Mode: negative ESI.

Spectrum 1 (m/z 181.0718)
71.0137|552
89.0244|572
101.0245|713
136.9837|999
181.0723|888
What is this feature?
Composition C6H13O6-; not identified further. Class: Organooxygen compounds.
Fragment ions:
  m/z 71.0137 C3H3O2-
  m/z 89.0244 C3H5O3-
  m/z 101.0245 C4H5O3-
  m/z 181.0723 C6H13O6- (precursor)

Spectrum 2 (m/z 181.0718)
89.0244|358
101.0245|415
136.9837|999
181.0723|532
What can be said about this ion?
Composition C6H13O6-; not identified further.

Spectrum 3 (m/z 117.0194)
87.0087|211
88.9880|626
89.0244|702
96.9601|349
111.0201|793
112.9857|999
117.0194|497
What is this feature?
Likely formula C4H6O4 ([M-H]-, ion C4H5O4-).

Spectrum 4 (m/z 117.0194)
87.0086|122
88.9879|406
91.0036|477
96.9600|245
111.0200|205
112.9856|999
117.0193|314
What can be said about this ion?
Likely formula C4H6O4 ([M-H]-, ion C4H5O4-).

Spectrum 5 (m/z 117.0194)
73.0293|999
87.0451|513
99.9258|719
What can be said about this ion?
Likely formula C4H6O4 ([M-H]-, ion C4H5O4-).

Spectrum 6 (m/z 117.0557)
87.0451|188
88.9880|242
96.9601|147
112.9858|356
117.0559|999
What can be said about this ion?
Best ion formula, uncertain: C5H9O3-.

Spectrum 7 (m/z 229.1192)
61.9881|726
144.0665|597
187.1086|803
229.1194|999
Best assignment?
Best ion formula, uncertain: C10H17N2O4-. Class: Carboxylic acids and derivatives.
Fragment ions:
  m/z 144.0665 C6H10NO3-
  m/z 187.1086 C8H15N2O3-
  m/z 229.1194 C10H17N2O4- (precursor)

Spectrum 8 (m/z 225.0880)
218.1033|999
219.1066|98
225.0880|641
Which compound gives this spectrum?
Composition C10H13N2O4-; not identified further. A better scan would help confirm this. Much of the strong signal is not assigned to this ion.

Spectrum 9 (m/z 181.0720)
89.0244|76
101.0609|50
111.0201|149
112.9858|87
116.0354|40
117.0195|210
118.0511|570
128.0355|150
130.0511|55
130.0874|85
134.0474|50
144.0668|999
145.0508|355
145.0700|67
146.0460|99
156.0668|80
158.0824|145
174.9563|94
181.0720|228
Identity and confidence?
Best ion formula, uncertain: C6H13O6-. Much of the strong signal is not assigned to this ion.

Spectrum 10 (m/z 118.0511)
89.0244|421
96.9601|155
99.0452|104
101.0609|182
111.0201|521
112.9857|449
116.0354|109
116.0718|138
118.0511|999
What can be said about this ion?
Likely formula C4H9NO3 ([M-H]-, ion C4H8NO3-).

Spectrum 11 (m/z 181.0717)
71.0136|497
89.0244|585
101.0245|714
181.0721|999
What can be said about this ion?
Tentatively Mannitol, OCC(O)C(O)C(O)C(O)CO or a related isomer (C6H14O6, [M-H]-).
Structure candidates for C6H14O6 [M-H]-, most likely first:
  0.48 Mannitol, OCC(O)C(O)C(O)C(O)CO
  0.04 2-(hydroxymethyl)pentane-1,2,3,4,5-pentol, OCC(O)C(O)C(O)(CO)CO
  0.48 other
Fragment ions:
  m/z 71.0136 C3H3O2-
  m/z 89.0244 C3H5O3-
  m/z 101.0245 C4H5O3-
  m/z 181.0721 C6H13O6- (precursor)

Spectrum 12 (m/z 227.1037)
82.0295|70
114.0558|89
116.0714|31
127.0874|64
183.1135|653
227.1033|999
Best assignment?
[M-H]- of C10H16N2O4; probably Pyroglutamylvaline, CC(C)C(NC(=O)C1CCC(=O)N1)C(=O)O or a near isomer. Class: Carboxylic acids and derivatives.
Structure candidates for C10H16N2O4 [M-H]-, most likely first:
  0.84 Pyroglutamylvaline, CC(C)C(NC(=O)C1CCC(=O)N1)C(=O)O
  0.04 2-[(5-oxopyrrolidine-2-carbonyl)amino]pentanoic acid, CCCC(NC(=O)C1CCC(=O)N1)C(=O)O
  0.12 other
Fragment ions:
  m/z 82.0295 C4H4NO-
  m/z 114.0558 C5H8NO2-
  m/z 116.0714 C5H10NO2-
  m/z 127.0874 C6H11N2O-
  m/z 183.1135 C9H15N2O2-
  m/z 227.1033 C10H15N2O4- (precursor)

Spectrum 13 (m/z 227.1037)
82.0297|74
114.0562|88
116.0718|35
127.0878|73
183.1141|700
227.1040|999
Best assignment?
[M-H]- of C10H16N2O4; probably Pyroglutamylvaline, CC(C)C(NC(=O)C1CCC(=O)N1)C(=O)O or a near isomer. Class: Carboxylic acids and derivatives.
Structure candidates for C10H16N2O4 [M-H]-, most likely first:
  0.84 Pyroglutamylvaline, CC(C)C(NC(=O)C1CCC(=O)N1)C(=O)O
  0.04 2-[(5-oxopyrrolidine-2-carbonyl)amino]pentanoic acid, CCCC(NC(=O)C1CCC(=O)N1)C(=O)O
  0.12 other
Fragment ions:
  m/z 82.0297 C4H4NO-
  m/z 114.0562 C5H8NO2-
  m/z 116.0718 C5H10NO2-
  m/z 127.0878 C6H11N2O-
  m/z 183.1141 C9H15N2O2-
  m/z 227.1040 C10H15N2O4- (precursor)

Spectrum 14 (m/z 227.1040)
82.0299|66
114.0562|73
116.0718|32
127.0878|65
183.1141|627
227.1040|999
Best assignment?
[M-H]- of C10H16N2O4; probably Pyroglutamylvaline, CC(C)C(NC(=O)C1CCC(=O)N1)C(=O)O or a near isomer. Class: Carboxylic acids and derivatives.
Structure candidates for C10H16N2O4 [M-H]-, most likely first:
  0.84 Pyroglutamylvaline, CC(C)C(NC(=O)C1CCC(=O)N1)C(=O)O
  0.04 2-[(5-oxopyrrolidine-2-carbonyl)amino]pentanoic acid, CCCC(NC(=O)C1CCC(=O)N1)C(=O)O
  0.12 other
Fragment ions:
  m/z 82.0299 C4H4NO-
  m/z 114.0562 C5H8NO2-
  m/z 116.0718 C5H10NO2-
  m/z 127.0878 C6H11N2O-
  m/z 183.1141 C9H15N2O2-
  m/z 227.1040 C10H15N2O4- (precursor)

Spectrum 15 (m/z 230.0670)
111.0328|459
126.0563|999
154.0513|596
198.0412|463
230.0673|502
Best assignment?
Likely formula C9H13NO6 ([M-H]-, ion C9H12NO6-). Class: Carboxylic acids and derivatives.
Fragment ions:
  m/z 111.0328 C5H5NO2-•
  m/z 126.0563 C6H8NO2-
  m/z 154.0513 C7H8NO3-
  m/z 198.0412 C8H8NO5-
  m/z 230.0673 C9H12NO6- (precursor)

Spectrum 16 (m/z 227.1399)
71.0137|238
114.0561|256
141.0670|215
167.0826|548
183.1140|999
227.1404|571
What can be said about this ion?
Likely formula C11H20N2O3 ([M-H]-, ion C11H19N2O3-).
Fragment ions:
  m/z 71.0137 C3H3O2-
  m/z 114.0561 C5H8NO2-
  m/z 141.0670 C6H9N2O2-
  m/z 167.0826 C8H11N2O2-
  m/z 183.1140 C9H15N2O2-
  m/z 227.1404 C11H19N2O3- (precursor)
